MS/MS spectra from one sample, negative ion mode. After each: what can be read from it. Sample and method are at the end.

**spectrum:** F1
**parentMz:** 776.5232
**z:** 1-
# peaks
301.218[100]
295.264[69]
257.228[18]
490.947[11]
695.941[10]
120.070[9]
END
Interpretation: Fragment formulas: 301.218 C20H29O2-, 295.264 C19H35O2-. Tentative composition C44H75NO8P-. Retention time: 718 s. CE 30.

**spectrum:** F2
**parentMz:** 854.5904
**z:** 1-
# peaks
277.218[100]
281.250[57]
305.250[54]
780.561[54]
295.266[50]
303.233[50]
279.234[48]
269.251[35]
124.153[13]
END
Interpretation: Assigned ions: 303.233 C20H31O2-, 279.234 C18H31O2-, 277.218 C18H29O2-. C47H85NO10P-; most likely C45H82NO8P as [M+CH3COO]-. No structure assigned. Retention time: 717 s. CE 30.

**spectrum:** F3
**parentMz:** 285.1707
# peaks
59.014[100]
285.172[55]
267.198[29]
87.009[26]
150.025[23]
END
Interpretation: Tentative composition C15H25O5-. The spectrum may be mixed. Retention time: 714 s. CE 30.

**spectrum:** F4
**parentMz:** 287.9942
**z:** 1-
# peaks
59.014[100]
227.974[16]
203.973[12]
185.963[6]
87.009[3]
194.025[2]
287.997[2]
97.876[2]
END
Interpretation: Precursor loses C2H4O2 to 227.974. Tentative formulas, best first: C8H8N3O5P2-, score 0.55; C6H11NO8PS-, score 0.17. If right, neutral C8H9N3O5P2, [M-H]-. Under C8H8N3O5P2-: fragment formulas: 227.974 C6H4N3O3P2-, 203.973 C4H4N3O3P2-, 59.014 C2H3O2-. Retention time: 715 s. CE 30.

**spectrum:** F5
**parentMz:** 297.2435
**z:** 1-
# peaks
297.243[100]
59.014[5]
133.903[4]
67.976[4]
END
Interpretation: Tentative composition C18H33O3-. Retention time: 718 s. CE 30.

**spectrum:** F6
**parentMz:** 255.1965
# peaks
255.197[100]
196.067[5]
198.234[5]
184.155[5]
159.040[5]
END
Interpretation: Composition C15H27O3-; not identified further. A better scan would help confirm this. The spectrum may be mixed. Retention time: 718 s. CE 30.

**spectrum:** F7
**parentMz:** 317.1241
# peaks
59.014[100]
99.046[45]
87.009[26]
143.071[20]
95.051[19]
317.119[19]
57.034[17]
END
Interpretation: Composition C14H21O8-; not identified further. A better scan would help confirm this. The spectrum may be mixed. Retention time: 717 s. CE 30.

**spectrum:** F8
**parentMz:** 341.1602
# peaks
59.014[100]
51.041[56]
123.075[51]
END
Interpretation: Tentative composition C17H25O7-. The spectrum may be mixed. Retention time: 716 s. CE 30.

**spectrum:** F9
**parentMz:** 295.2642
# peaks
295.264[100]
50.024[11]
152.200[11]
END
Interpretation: Composition C19H35O2-; not identified further. A better scan would help confirm this. The spectrum may be mixed. Retention time: 714 s. CE 30.

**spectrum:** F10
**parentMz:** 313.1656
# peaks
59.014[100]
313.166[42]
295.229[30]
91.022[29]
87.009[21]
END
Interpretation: Tentative composition C16H25O6-. A better scan would help confirm this. The spectrum may be mixed. Retention time: 714 s. CE 30.

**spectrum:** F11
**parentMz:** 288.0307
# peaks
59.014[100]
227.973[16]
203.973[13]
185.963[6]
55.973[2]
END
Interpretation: Tentative formulas, best first: C7H15NO7PS-, score 0.09. The spectrum may be mixed. Retention time: 718 s. CE 30.

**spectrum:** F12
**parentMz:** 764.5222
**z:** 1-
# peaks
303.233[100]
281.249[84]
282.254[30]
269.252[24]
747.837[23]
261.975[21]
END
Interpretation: Peaks explained: 303.233 C20H31O2-, 281.249 C18H33O2-, 261.975 C7H5NO8P-. C43H75NO8P-; most likely C43H76NO8P as [M-H]-. No structure assigned. Class: Glycerophospholipids. Retention time: 717 s. CE 30.

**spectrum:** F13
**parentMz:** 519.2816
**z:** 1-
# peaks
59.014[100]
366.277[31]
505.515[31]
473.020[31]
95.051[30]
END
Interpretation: Tentative composition C25H43O11-. A better scan would help confirm this. Retention time: 716 s. CE 30.

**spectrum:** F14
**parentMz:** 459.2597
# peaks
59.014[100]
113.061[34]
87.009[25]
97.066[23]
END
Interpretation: Peaks explained: 113.061 C6H9O2-, 59.014 C2H3O2-. Tentative composition C23H39O9-. The spectrum may be mixed. Retention time: 714 s. CE 30.

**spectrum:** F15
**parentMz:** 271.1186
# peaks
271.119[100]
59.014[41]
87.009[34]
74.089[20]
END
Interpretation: Assigned ions: 87.009 C3H3O3-, 59.014 C2H3O2-. Tentative composition C13H19O6-. The spectrum may be mixed. Retention time: 715 s. CE 30.

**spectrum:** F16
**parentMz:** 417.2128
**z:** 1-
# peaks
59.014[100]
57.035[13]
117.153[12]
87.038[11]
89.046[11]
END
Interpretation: Fragment formulas: 59.014 C2H3O2-, 57.035 C3H5O-. Tentative composition C20H33O9-. The spectrum may be mixed. Retention time: 715 s. CE 30.

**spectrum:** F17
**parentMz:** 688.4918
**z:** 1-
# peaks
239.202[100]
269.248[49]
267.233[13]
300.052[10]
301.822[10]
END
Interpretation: Fragment formulas: 269.248 C17H33O2-, 239.202 C15H27O2-. Likely the lipid PE 32:1 (C37H72NO8P, [M-H]-). Retention time: 717 s. CE 30.

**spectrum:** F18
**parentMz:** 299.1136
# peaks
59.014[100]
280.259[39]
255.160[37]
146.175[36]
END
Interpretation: Tentative composition C14H19O7-. A better scan would help confirm this. The spectrum may be mixed. Retention time: 717 s. CE 30.

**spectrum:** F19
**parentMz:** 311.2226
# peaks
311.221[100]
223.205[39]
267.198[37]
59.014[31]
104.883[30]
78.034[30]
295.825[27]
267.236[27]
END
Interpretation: Tentative composition C18H31O4-. The spectrum may be mixed. Retention time: 716 s. CE 30.

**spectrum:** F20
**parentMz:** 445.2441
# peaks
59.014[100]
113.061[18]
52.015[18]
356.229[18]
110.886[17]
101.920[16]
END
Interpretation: Tentative composition C22H37O9-. A better scan would help confirm this. The spectrum may be mixed. Retention time: 717 s. CE 30.

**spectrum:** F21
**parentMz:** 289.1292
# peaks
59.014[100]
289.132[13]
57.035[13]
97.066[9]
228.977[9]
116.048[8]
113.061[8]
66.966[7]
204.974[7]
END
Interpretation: Fragments: 113.061 C6H9O2-, 97.066 C6H9O-, 59.014 C2H3O2-, 57.035 C3H5O-. Tentative composition C13H21O7-. The spectrum may be mixed. Retention time: 718 s. CE 30.

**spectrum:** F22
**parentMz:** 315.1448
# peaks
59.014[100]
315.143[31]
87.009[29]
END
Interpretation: Main product ions: 87.009 C3H3O3-, 59.014 C2H3O2-. Tentative composition C15H23O7-. Retention time: 715 s. CE 30.

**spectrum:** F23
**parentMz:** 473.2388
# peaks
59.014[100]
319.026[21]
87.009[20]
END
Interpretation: Tentative composition C23H37O10-. A better scan would help confirm this. The spectrum may be mixed. Retention time: 714 s. CE 30.

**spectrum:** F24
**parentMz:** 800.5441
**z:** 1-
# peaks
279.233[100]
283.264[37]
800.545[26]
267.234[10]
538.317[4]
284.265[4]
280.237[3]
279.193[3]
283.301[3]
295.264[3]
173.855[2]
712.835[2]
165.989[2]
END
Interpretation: Fragments: 283.264 C18H35O2-, 279.233 C18H31O2-. Likely the lipid PS 37:2 (C43H80NO10P, [M-H]-). Retention time: 718 s. CE 30.

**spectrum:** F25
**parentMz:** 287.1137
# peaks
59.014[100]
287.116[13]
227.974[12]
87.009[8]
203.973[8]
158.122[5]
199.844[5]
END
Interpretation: Main product ions: 87.009 C3H3O3-, 59.014 C2H3O2-. Tentative composition C13H19O7-. Retention time: 714 s. CE 30.

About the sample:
Organism: Caenorhabditis elegans
Acquired on: Thermo Orbitrap ID-X Tribrid
Run details: medium: NGM plates with OP50, 51 mM NaCl; method: negative mode lipidomics, C18; time: day 1 adult; material: whole worms (day 1 adults); genotype: wild type; chromatography: Reversed phase; Thermo Accucore Vanquish C18+ UHPLC (100 x 2.1mm, 1.5um)
Data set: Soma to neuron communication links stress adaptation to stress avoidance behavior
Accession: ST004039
